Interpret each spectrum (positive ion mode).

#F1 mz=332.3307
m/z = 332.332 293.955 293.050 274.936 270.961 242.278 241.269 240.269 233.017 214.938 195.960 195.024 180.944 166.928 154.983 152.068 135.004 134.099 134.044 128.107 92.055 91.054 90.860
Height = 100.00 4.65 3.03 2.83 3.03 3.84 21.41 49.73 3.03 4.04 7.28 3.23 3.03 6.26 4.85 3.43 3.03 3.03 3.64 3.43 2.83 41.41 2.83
ion = [precursor] - - - - - - [C16H34N+ (loss of C7H8)] - - - - - - - - - - - - - [C7H7+] -
Annotation: [M]+ of C23H42N; a weak lead is Benzyl-dimethyl-tetradecylammonium, CCCCCCCCCCCCCC[N+](C)(C)Cc1ccccc1 or something close to it. This spectrum alone may not be enough to confirm it. Elutes at 20.5 min. Collision energy 15.
Chance of each structure for C23H42N [M]+: Benzyl-dimethyl-tetradecylammonium, CCCCCCCCCCCCCC[N+](C)(C)Cc1ccccc1: 0.57; none of these: 0.43

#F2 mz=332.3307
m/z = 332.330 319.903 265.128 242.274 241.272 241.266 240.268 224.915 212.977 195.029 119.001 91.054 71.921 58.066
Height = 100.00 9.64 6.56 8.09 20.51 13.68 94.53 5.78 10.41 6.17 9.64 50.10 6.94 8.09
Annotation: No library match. Tentative formulas, best first: C23H42N+ (score 0.33, explains 39%). Mass differences fit C3H9NO2 to 241.266. Elutes at 20.5 min. Collision energy 15.

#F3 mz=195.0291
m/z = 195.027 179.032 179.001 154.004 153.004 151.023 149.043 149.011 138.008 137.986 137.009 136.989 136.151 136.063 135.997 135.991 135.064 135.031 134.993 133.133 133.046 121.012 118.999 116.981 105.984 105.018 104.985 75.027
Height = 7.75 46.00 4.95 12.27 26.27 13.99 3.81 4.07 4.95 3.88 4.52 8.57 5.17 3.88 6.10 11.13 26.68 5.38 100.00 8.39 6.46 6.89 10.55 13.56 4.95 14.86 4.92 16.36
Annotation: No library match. No confident formula. Mass differences fit C6H6 to 116.981. Elutes at 20.5 min. Collision energy 15.

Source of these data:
Mass spectrometer: Waters SYNAPT G2-S
